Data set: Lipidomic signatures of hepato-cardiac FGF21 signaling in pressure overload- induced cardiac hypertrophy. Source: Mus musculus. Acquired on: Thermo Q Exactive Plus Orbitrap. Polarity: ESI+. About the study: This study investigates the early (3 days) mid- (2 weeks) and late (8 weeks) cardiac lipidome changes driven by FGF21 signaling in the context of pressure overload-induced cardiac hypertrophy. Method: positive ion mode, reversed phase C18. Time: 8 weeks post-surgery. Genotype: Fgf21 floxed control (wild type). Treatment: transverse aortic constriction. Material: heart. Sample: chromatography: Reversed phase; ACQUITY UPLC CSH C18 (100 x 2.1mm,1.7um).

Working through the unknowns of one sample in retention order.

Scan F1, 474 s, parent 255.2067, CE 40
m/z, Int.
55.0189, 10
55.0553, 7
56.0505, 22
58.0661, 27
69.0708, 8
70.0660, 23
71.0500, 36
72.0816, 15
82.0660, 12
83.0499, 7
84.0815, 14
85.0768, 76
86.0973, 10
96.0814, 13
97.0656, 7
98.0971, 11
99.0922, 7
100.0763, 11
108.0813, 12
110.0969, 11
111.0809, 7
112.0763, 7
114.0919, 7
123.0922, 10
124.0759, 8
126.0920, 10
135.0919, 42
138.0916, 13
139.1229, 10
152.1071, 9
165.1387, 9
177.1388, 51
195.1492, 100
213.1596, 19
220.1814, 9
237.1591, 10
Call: Low-mass fragments fit 126.0920 C7H12NO+, 123.0922 C7H11N2+, 114.0919 C6H12NO+, 112.0763 C6H10NO+, 111.0809 C7H11O+, 110.0969 C7H12N+, 108.0813 C7H10N+, 100.0763 C5H10NO+, 99.0922 C5H11N2+, 98.0971 C6H12N+, 97.0656 C6H9O+, 96.0814 C6H10N+, 86.0973 C5H12N+, 85.0768 C4H9N2+, 84.0815 C5H10N+, 83.0499 C5H7O+, 82.0660 C5H8N+, 72.0816 C4H10N+, 71.0500 C4H7O+, 70.0660 C4H8N+, 69.0708 C5H9+. The spectrum may be mixed.

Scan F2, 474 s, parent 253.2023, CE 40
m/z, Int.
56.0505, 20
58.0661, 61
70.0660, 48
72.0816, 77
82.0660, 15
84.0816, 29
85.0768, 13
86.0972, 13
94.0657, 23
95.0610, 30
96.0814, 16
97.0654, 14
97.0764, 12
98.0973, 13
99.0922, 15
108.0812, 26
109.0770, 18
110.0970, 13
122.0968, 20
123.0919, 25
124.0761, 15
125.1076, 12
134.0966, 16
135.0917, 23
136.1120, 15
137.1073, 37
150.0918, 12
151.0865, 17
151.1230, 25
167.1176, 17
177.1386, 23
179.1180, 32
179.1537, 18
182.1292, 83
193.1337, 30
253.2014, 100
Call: Low-mass fragments fit 125.1076 C7H13N2+, 124.0761 C7H10NO+, 123.0919 C7H11N2+, 110.0970 C7H12N+, 109.0770 C6H9N2+, 108.0812 C7H10N+, 99.0922 C5H11N2+, 98.0973 C6H12N+, 97.0764 C5H9N2+, 96.0814 C6H10N+, 95.0610 C5H7N2+, 94.0657 C6H8N+, 86.0972 C5H12N+, 85.0768 C4H9N2+, 84.0816 C5H10N+, 82.0660 C5H8N+, 72.0816 C4H10N+, 70.0660 C4H8N+. The spectrum may be mixed.

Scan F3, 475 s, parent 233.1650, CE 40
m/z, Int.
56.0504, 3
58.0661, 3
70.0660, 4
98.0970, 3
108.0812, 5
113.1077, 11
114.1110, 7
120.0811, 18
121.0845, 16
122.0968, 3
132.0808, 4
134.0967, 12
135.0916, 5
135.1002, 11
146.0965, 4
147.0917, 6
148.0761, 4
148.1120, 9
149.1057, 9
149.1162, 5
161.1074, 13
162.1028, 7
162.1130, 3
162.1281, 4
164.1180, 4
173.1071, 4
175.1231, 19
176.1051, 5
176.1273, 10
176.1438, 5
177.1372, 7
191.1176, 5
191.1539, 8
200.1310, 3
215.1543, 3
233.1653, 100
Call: Tentative composition C14H21N2O+. This spectrum alone may not be enough to confirm it. The spectrum may be mixed.
Peak formulas, by exact mass: m/z 233.1653 C14H21N2O+ precursor; m/z 200.1310 C13H16N2+•; m/z 176.1438 C12H18N+ (loss of C2H3NO); m/z 175.1231 C11H15N2+ (loss of C3H6O); m/z 162.1281 C11H16N+ (loss of C3H5NO); m/z 161.1074 C10H13N2+ (loss of C4H8O); m/z 148.1120 C10H14N+ (loss of C4H7NO); m/z 148.0761 C9H10NO+ (loss of C5H11N); m/z 147.0917 C9H11N2+ (loss of C5H10O); m/z 146.0965 C10H12N+ (loss of C4H9NO); m/z 132.0808 C9H10N+ (loss of C5H11NO); m/z 113.1077 C6H13N2+ (loss of C8H8O); m/z 108.0812 C7H10N+ (loss of C7H11NO); m/z 98.0970 C6H12N+ (loss of C8H9NO); m/z 70.0660 C4H8N+ (loss of C10H13NO); m/z 58.0661 C3H8N+ (loss of C11H13NO); m/z 56.0504 C3H6N+ (loss of C11H15NO)

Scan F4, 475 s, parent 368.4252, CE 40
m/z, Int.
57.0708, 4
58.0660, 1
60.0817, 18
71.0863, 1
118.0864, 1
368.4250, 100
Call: [M]+ of C25H54N; probably docosyl(trimethyl)azanium, CCCCCCCCCCCCCCCCCCCCCC[N+](C)(C)C or a near isomer. Class: Organonitrogen compounds.
Peak formulas, by exact mass: m/z 368.4250 C25H54N+ precursor; m/z 71.0863 C5H11+; m/z 60.0817 C3H10N+; m/z 58.0660 C3H8N+; m/z 57.0708 C4H9+
Chance of each structure for C25H54N [M]+: docosyl(trimethyl)azanium, CCCCCCCCCCCCCCCCCCCCCC[N+](C)(C)C 0.78; not listed 0.22

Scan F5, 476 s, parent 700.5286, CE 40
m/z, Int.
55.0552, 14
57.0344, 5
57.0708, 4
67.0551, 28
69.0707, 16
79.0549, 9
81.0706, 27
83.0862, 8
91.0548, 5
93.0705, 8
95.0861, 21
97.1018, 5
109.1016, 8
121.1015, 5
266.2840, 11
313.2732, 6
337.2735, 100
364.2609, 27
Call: Composition C39H75NO7P+; not identified further.

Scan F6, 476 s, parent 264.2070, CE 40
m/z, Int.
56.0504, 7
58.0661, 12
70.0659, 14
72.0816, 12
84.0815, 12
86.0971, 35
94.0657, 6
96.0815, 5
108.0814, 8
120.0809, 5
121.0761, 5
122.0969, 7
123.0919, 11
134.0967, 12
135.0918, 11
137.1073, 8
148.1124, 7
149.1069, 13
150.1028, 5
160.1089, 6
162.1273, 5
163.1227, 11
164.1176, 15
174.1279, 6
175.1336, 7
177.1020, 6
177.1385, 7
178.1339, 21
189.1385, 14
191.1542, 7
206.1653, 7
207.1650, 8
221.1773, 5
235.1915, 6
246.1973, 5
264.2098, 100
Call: Low-mass fragments fit 150.1028 C8H12N3+, 148.1124 C10H14N+, 123.0919 C7H11N2+, 121.0761 C7H9N2+, 108.0814 C7H10N+, 96.0815 C6H10N+, 94.0657 C6H8N+, 86.0971 C5H12N+, 84.0815 C5H10N+, 72.0816 C4H10N+, 70.0659 C4H8N+, 56.0504 C3H6N+. The spectrum may be mixed.

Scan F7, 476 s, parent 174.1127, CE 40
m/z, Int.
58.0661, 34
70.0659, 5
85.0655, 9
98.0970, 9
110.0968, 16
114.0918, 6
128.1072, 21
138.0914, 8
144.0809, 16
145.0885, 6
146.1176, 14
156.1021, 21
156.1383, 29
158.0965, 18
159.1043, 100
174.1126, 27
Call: Likely formula C8H15NO3 ([M+H]+, ion C8H16NO3+). The spectrum may be mixed.

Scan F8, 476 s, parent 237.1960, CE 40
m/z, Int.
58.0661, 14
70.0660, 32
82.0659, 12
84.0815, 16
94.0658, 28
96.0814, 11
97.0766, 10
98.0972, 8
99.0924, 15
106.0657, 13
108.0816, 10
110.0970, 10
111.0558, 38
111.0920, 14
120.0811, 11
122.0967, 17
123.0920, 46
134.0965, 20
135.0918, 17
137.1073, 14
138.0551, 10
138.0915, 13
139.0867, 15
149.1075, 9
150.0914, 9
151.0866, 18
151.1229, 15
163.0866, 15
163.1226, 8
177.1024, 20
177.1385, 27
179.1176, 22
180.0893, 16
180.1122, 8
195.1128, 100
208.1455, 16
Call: Low-mass fragments fit 123.0920 C7H11N2+, 111.0920 C6H11N2+, 111.0558 C5H7N2O+, 110.0970 C7H12N+, 108.0816 C7H10N+, 106.0657 C7H8N+, 99.0924 C5H11N2+, 98.0972 C6H12N+, 97.0766 C5H9N2+, 96.0814 C6H10N+, 94.0658 C6H8N+, 84.0815 C5H10N+, 82.0659 C5H8N+, 70.0660 C4H8N+. The spectrum may be mixed.

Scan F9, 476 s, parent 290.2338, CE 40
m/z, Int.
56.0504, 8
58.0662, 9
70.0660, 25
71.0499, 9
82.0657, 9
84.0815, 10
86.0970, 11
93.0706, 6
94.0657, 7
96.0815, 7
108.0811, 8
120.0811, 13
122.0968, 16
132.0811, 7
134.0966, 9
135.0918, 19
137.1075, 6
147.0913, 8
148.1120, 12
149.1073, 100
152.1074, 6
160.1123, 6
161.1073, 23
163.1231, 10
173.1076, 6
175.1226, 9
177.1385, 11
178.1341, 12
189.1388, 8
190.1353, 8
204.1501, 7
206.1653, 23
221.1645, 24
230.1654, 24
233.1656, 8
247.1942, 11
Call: Low-mass fragments fit 173.1076 C11H13N2+, 137.1075 C8H13N2+, 86.0970 C5H12N+, 84.0815 C5H10N+, 82.0657 C5H8N+, 71.0499 C4H7O+, 70.0660 C4H8N+. The spectrum may be mixed.

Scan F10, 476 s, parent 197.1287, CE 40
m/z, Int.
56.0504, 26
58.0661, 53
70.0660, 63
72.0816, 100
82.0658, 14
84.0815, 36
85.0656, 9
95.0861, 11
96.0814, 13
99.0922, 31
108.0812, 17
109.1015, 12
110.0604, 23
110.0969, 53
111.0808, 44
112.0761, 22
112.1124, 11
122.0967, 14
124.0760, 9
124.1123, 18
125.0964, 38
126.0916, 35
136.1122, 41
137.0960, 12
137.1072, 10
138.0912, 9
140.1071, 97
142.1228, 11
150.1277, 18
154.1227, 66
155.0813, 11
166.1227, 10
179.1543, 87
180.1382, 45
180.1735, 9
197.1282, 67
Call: Tentative composition C10H17N2O2+. The spectrum may be mixed.
Peak formulas, by exact mass: m/z 197.1282 C10H17N2O2+ precursor; m/z 154.1227 C9H16NO+ (loss of HNCO); m/z 142.1228 C8H16NO+ (loss of C2HNO); m/z 140.1071 C8H14NO+ (loss of C2H3NO); m/z 138.0912 C8H12NO+ (loss of C2H5NO); m/z 137.1072 C8H13N2+ (loss of C2H4O2); m/z 137.0960 C9H13O+ (loss of CH4N2O); m/z 136.1122 C9H14N+ (loss of CH3NO2); m/z 126.0916 C7H12NO+ (loss of C3H5NO); m/z 125.0964 C8H13O+ (loss of C2H4N2O); m/z 124.1123 C8H14N+ (loss of C2H3NO2); m/z 124.0760 C7H10NO+ (loss of C3H7NO); m/z 112.1124 C7H14N+ (loss of C3H3NO2); m/z 112.0761 C6H10NO+ (loss of C4H7NO); m/z 111.0808 C7H11O+ (loss of C3H6N2O); m/z 110.0969 C7H12N+ (loss of C3H5NO2); m/z 110.0604 C6H8NO+ (loss of C4H9NO); m/z 109.1015 C8H13+ (loss of C2H4N2O2); m/z 108.0812 C7H10N+ (loss of C3H7NO2); m/z 99.0922 C5H11N2+ (loss of C5H6O2); m/z 96.0814 C6H10N+ (loss of C4H7NO2); m/z 95.0861 C7H11+ (loss of C3H6N2O2); m/z 85.0656 C5H9O+ (loss of C5H8N2O); m/z 84.0815 C5H10N+ (loss of C5H7NO2); m/z 82.0658 C5H8N+ (loss of C5H9NO2); m/z 72.0816 C4H10N+ (loss of C6H7NO2); m/z 70.0660 C4H8N+ (loss of C6H9NO2); m/z 58.0661 C3H8N+ (loss of C7H9NO2); m/z 56.0504 C3H6N+ (loss of C7H11NO2)

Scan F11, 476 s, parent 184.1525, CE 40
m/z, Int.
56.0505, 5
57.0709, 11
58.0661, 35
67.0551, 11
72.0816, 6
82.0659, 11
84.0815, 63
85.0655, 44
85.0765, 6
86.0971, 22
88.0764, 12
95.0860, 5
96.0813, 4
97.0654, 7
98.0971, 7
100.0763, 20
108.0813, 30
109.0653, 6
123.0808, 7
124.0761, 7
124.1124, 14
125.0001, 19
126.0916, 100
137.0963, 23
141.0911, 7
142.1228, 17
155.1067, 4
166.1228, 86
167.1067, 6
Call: Tentative composition C10H19N2O+. What was isolated is the M+1 isotope of that ion. The spectrum may be mixed.

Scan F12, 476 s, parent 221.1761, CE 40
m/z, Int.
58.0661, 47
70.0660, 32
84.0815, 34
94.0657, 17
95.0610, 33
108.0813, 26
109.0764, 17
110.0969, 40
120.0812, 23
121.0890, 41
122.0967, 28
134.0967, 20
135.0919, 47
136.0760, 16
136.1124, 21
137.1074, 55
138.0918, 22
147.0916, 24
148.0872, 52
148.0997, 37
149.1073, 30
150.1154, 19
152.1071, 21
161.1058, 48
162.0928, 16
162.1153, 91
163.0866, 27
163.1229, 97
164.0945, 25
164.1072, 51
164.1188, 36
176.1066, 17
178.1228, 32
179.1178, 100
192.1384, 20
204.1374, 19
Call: Composition C12H21N4+; not identified further. Another ion of the same compound would help confirm this. The spectrum may be mixed.
Peak formulas, by exact mass: m/z 192.1384 C10H16N4+•; m/z 178.1228 C9H14N4+•; m/z 164.1188 C9H14N3+ (loss of C3H7N); m/z 164.1072 C8H12N4+•; m/z 163.1229 C10H15N2+ (loss of C2H6N2); m/z 162.1153 C10H14N2+•; m/z 152.1071 C7H12N4+•; m/z 150.1154 C9H14N2+•; m/z 149.1073 C9H13N2+ (loss of C3H8N2); m/z 148.0997 C9H12N2+•; m/z 148.0872 C8H10N3+ (loss of C4H11N); m/z 147.0916 C9H11N2+ (loss of C3H10N2); m/z 137.1074 C8H13N2+ (loss of C4H8N2); m/z 136.1124 C9H14N+ (loss of C3H7N3); m/z 136.0760 C6H8N4+•; m/z 121.0890 C8H11N+•; m/z 110.0969 C7H12N+ (loss of C5H9N3); m/z 109.0764 C6H9N2+ (loss of C6H12N2); m/z 108.0813 C7H10N+ (loss of C5H11N3); m/z 95.0610 C5H7N2+ (loss of C7H14N2); m/z 94.0657 C6H8N+ (loss of C6H13N3); m/z 84.0815 C5H10N+ (loss of C7H11N3); m/z 70.0660 C4H8N+ (loss of C8H13N3); m/z 58.0661 C3H8N+ (loss of C9H13N3)

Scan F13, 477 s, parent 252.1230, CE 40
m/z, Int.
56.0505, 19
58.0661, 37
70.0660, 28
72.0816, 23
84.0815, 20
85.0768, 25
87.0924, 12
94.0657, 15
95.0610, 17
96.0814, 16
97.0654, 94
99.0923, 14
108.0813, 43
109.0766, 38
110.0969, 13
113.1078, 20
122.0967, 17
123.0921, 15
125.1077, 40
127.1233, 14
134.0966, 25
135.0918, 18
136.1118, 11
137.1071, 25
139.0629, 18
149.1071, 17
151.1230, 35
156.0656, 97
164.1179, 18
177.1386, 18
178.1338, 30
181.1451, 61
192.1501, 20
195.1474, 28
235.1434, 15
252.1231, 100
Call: Tentative composition C13H18NO4+. This spectrum alone may not be enough to confirm it. The spectrum may be mixed.

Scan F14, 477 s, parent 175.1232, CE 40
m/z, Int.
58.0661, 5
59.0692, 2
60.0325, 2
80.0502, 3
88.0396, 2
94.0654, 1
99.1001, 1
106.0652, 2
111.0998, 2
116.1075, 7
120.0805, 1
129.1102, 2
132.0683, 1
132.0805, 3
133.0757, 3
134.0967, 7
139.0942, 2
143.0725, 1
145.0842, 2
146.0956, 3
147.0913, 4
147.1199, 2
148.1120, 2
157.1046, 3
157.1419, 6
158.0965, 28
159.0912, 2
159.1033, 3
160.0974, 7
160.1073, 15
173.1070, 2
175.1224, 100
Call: Mass differences fit NH3 to 158.0965, C2H4 to 147.0913. Low-mass fragments fit 106.0652 C7H8N+, 80.0502 C5H6N+.

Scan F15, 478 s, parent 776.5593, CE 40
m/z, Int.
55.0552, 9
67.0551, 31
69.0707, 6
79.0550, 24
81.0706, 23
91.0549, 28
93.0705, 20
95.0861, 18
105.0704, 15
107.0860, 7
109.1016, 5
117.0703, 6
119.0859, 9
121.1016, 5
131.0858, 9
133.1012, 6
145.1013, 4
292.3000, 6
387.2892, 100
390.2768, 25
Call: Composition C45H79NO7P+; not identified further. Class: Glycerophospholipids.
Peak formulas, by exact mass: m/z 145.1013 C11H13+; m/z 133.1012 C10H13+; m/z 131.0858 C10H11+; m/z 121.1016 C9H13+; m/z 119.0859 C9H11+; m/z 117.0703 C9H9+; m/z 109.1016 C8H13+; m/z 107.0860 C8H11+; m/z 105.0704 C8H9+; m/z 95.0861 C7H11+; m/z 93.0705 C7H9+; m/z 91.0549 C7H7+; m/z 81.0706 C6H9+; m/z 79.0550 C6H7+; m/z 69.0707 C5H9+; m/z 67.0551 C5H7+; m/z 55.0552 C4H7+

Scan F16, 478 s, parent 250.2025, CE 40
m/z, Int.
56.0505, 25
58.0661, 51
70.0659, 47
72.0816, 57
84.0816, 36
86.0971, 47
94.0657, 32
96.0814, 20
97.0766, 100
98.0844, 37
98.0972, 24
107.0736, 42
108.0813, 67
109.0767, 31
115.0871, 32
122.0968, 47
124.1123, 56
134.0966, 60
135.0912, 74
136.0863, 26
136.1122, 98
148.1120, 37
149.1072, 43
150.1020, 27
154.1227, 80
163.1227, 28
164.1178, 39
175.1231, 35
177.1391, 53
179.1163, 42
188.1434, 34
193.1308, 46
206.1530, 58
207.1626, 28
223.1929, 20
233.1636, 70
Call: Low-mass fragments fit 109.0767 C6H9N2+, 97.0766 C5H9N2+, 86.0971 C5H12N+, 72.0816 C4H10N+. The spectrum may be mixed.
